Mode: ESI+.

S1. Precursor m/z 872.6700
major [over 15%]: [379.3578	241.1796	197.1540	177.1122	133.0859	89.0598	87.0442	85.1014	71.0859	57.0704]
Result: By mass alone: 89.0598 C4H9O2+, 87.0442 C4H7O2+, 85.1014 C6H13+, 71.0859 C5H11+, 57.0704 C4H9+. Possible markers: 89.0598 (polyethylene glycol unit). Formula: undetermined. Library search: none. Retention 5.5 min.

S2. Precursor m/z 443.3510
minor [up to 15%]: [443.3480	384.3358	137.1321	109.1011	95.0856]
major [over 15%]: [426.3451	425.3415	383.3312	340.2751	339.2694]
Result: Tentative composition C29H47O3+. This ion alone may not settle the call. Estimated probability 0.58. Retention 5.5 min.
Annotated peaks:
- 95.0856 = C7H11+
- 109.1011 = C8H13+
- 137.1321 = C10H17+
- 339.2694 = C24H35O+
- 340.2751 = C24H36O+•
- 383.3312 = C27H43O+
- 425.3415 = C29H45O2+
- 443.3480 = C29H47O3+ precursor

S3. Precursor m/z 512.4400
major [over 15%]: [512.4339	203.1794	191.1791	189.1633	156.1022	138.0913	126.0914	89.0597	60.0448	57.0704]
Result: By mass alone: 156.1022 C8H14NO2+, 89.0597 C4H9O2+, 60.0448 C2H6NO+, 57.0704 C4H9+. Possible markers: 89.0597 (polyethylene glycol unit). Formula: undetermined. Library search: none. Retention 5.5 min.

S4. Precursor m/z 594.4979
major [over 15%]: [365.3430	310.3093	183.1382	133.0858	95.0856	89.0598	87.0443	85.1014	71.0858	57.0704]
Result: By mass alone: 95.0856 C7H11+, 89.0598 C4H9O2+, 87.0443 C4H7O2+, 85.1014 C6H13+, 71.0858 C5H11+, 57.0704 C4H9+. Possible markers: 89.0598 (polyethylene glycol unit). Formula: undetermined. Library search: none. Retention 5.5 min.

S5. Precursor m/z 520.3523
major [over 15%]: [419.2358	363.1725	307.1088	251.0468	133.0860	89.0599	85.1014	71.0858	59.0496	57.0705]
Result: Ion C30H51NO4P+, likely [M+NH4]+ of C30H47O4P; structure open. Estimated probability 0.78. Retention 5.5 min.
Ranked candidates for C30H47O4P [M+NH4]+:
- bis(2,4-ditert-butylphenyl) ethyl phosphate, CCOP(=O)(Oc1ccc(C(C)(C)C)cc1C(C)(C)C)Oc1ccc(C(C)(C)C)cc1C(C)(C)C: 49%
- bis(4-nonylphenyl) hydrogen phosphate, CCCCCCCCCc1ccc(OP(=O)(O)Oc2ccc(CCCCCCCCC)cc2)cc1: 3%
- none of these: 48%
Annotated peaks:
- 57.0705 = C4H9+
- 59.0496 = C3H7O+
- 71.0858 = C5H11+
- 85.1014 = C6H13+
- 251.0468 = C12H12O4P+
- 307.1088 = C16H20O4P+
- 363.1725 = C20H28O4P+
- 419.2358 = C24H36O4P+

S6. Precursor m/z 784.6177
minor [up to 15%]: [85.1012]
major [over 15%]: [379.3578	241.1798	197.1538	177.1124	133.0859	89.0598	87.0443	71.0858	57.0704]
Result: By mass alone: 89.0598 C4H9O2+, 87.0443 C4H7O2+, 85.1012 C6H13+, 71.0858 C5H11+, 57.0704 C4H9+. Possible markers: 89.0598 (polyethylene glycol unit). Formula: undetermined. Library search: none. Retention 5.5 min.

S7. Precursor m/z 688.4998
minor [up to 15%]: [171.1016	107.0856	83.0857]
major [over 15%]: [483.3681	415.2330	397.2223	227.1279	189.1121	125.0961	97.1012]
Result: Tentative composition C37H70NO10+. Retention 5.5 min.
Annotated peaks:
- 83.0857 = C6H11+
- 97.1012 = C7H13+
- 107.0856 = C8H11+
- 125.0961 = C8H13O+
- 171.1016 = C9H15O3+
- 189.1121 = C9H17O4+
- 227.1279 = C12H19O4+
- 415.2330 = C21H35O8+
- 483.3681 = C28H51O6+

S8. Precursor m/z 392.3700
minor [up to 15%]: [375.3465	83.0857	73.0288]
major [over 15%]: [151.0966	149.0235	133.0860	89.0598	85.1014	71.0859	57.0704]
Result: By mass alone: 89.0598 C4H9O2+, 85.1014 C6H13+, 83.0857 C6H11+, 73.0288 C3H5O2+, 71.0859 C5H11+, 57.0704 C4H9+. Possible markers: 89.0598 (polyethylene glycol unit). Formula: undetermined. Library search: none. Retention 5.5 min.

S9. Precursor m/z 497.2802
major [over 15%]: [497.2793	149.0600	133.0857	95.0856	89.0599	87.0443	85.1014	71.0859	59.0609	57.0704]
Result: Ion C28H43NaO4P+, likely [M+Na]+ of C28H43O4P; structure open. This ion alone may not settle the call. Estimated probability 0.81. Retention 5.6 min.
Annotated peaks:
- 57.0704 = C4H9+
- 71.0859 = C5H11+
- 85.1014 = C6H13+
- 95.0856 = C7H11+
- 497.2793 = C28H43NaO4P+ precursor

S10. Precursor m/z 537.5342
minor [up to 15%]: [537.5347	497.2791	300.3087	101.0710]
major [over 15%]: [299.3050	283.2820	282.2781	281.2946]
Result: Tentatively N-[2-(hexadecanoylamino)ethyl]hexadecanamide, CCCCCCCCCCCCCCCC(=O)NCCNC(=O)CCCCCCCCCCCCCCC or a related isomer (C34H68N2O2, [M+H]+). Estimated probability 0.68. Retention 5.6 min.
Ranked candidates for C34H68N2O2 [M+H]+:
- N-[2-(hexadecanoylamino)ethyl]hexadecanamide, CCCCCCCCCCCCCCCC(=O)NCCNC(=O)CCCCCCCCCCCCCCC: 68%
- none of these: 32%
Annotated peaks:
- 101.0710 = C4H9N2O+
- 281.2946 = C18H37N2+
- 282.2781 = C18H36NO+
- 299.3050 = C18H39N2O+
- 537.5347 = C34H69N2O2+ precursor

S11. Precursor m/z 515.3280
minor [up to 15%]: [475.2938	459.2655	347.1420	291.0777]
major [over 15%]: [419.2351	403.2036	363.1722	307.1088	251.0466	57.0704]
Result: Ion C31H48O4P+, likely [M+H]+ of C31H47O4P; structure open. Estimated probability 0.80. Retention 5.6 min.
Ranked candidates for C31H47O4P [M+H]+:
- C=C(C)OP(=O)(Oc1ccc(C(C)(C)C)cc1C(C)(C)C)Oc1ccc(C(C)(C)C)cc1C(C)(C)C (in silico): 15%
- CC=COP(=O)(Oc1ccc(C(C)(C)C)cc1C(C)(C)C)Oc1ccc(C(C)(C)C)cc1C(C)(C)C (in silico): 3%
- none of these: 82%
Annotated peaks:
- 57.0704 = C4H9+
- 251.0466 = C12H12O4P+
- 291.0777 = C15H16O4P+
- 307.1088 = C16H20O4P+
- 347.1420 = C19H24O4P+
- 363.1722 = C20H28O4P+
- 403.2036 = C23H32O4P+
- 419.2351 = C24H36O4P+
- 459.2655 = C27H40O4P+

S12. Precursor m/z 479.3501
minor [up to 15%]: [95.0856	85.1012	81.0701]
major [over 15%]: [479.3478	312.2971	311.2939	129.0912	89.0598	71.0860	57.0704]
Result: Ion C30H48NaO3+, likely [M+Na]+ of C30H48O3; structure open. A better scan would help confirm this. Estimated probability 0.88. Retention 5.6 min.
Ranked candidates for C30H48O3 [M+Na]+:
- Testosterone undecanoate, CCCCCCCCCCC(=O)OC1CCC2C3CCC4=CC(=O)CCC4(C)C3CCC12C: 34%
- Nandrolone laurate, CCCCCCCCCCCC(=O)OC1CCC2C3CCC4=CC(=O)CCC4C3CCC12C: 18%
- CC(=CCC(=O)C1=C(C)C(=O)C(C)=C(C)C1=O)CCCC(C)CCCC(C)CCCC(C)C: 6%
- CC(C)CCCC(C)C1CCC2C3CCC4CC5(CCC4(C)C3CCC12C)CC(=O)OC5=O: 3%
- none of these: 39%
Annotated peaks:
- 57.0704 = C4H9+
- 71.0860 = C5H11+
- 81.0701 = C6H9+
- 85.1012 = C6H13+
- 95.0856 = C7H11+
- 129.0912 = C7H13O2+
- 311.2939 = C20H39O2+
- 479.3478 = C30H48NaO3+ precursor

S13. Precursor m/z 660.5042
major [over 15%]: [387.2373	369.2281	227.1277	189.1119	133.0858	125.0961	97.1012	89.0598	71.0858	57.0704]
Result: Tentative composition C36H70NO9+. Retention 5.6 min.
Annotated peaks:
- 57.0704 = C4H9+
- 71.0858 = C5H11+
- 97.1012 = C7H13+
- 125.0961 = C8H13O+
- 189.1119 = C9H17O4+
- 227.1277 = C12H19O4+
- 387.2373 = C20H35O7+

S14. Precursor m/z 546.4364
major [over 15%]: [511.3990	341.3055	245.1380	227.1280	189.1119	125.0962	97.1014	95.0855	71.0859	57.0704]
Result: Ion C30H60NO7+, likely [M+NH4]+ of C30H56O7; structure open. Estimated probability 0.99. Retention 5.6 min.
Annotated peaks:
- 57.0704 = C4H9+
- 71.0859 = C5H11+
- 95.0855 = C7H11+
- 97.1014 = C7H13+
- 125.0962 = C8H13O+
- 189.1119 = C9H17O4+
- 227.1280 = C12H19O4+
- 245.1380 = C12H21O5+
- 341.3055 = C21H41O3+
- 511.3990 = C30H55O6+

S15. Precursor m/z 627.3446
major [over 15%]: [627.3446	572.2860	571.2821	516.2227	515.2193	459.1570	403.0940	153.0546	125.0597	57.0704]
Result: Ion C36H52O7P+, likely [M+H]+ of C36H51O7P; structure open. Estimated probability 0.77. Retention 5.6 min.
Annotated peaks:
- 57.0704 = C4H9+
- 125.0597 = C7H9O2+
- 153.0546 = C8H9O3+
- 403.0940 = C20H20O7P+
- 459.1570 = C24H28O7P+
- 515.2193 = C28H36O7P+
- 571.2821 = C32H44O7P+
- 627.3446 = C36H52O7P+ precursor

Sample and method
Species: Homo sapiens
Acquired on: Q Exactive
This injection: extract: ethanol-water (9:1); method: C18 reverse phase, positive ESI, Q Exactive; time: day 7; material: oral cavity swab
Accession: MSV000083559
